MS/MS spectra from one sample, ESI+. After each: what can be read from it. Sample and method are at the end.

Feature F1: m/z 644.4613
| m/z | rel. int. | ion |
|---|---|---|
| 57.0341 | 7 | C3H5O+ |
| 59.0497 | 97 | C3H7O+ |
| 87.0443 | 100 | C4H7O2+ |
| 115.0757 | 6 | C6H11O2+ |
| 117.0912 | 33 | C6H13O2+ |
| 153.0035 | 7 | C3H5O7+ |
| 155.0194 | 13 | C3H7O7+ |
| 171.0143 | 57 | C3H7O8+ |
| 172.0140 | 9 |  |
| 175.1334 | 10 | C9H19O3+ |
| 242.2843 | 5 | C16H36N+ |
| 286.3105 | 6 | C18H40NO+ |
| 391.3069 | 8 | C21H43O6+ |
| 447.3469 | 6 |  |
Assignment: Ion C31H66NO12+, likely [M+NH4]+ of C31H62O12; structure open. It comes off at 5.1 min.

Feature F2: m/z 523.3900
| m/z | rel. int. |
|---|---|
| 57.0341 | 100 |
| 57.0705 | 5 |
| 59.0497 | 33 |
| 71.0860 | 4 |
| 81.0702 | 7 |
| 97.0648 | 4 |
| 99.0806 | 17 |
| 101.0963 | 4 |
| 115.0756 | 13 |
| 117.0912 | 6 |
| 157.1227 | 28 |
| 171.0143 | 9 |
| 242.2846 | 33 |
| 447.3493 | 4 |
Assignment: Ranked ion formulas (unconfirmed): C33H51N2O3+ (score 0.32, explains 87%). By mass alone: 157.1227 C9H17O2+, 81.0702 C6H9+, 59.0497 C3H7O+, 57.0341 C3H5O+. It comes off at 5.1 min.

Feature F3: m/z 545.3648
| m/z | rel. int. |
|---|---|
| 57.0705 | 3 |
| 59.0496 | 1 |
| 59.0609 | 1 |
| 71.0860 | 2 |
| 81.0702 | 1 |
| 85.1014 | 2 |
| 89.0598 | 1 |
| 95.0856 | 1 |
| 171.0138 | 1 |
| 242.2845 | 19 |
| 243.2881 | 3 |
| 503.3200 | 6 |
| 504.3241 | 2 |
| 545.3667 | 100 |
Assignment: Composition C27H54NaO9+; not identified further. This ion alone may not settle the call. It comes off at 5.1 min.

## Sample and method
Instrument: Q Exactive
Preparation in this study: Thermo Vanquish UHPLC coupled to Q Exactive, data-dependent acquisition, positive ionisation mode.
Sample metadata: method: Q Exactive, Vanquish, DDA, positive mode
Project: cyclic peptide 94NPD2 - positive mode
Tags: gnps
MassIVE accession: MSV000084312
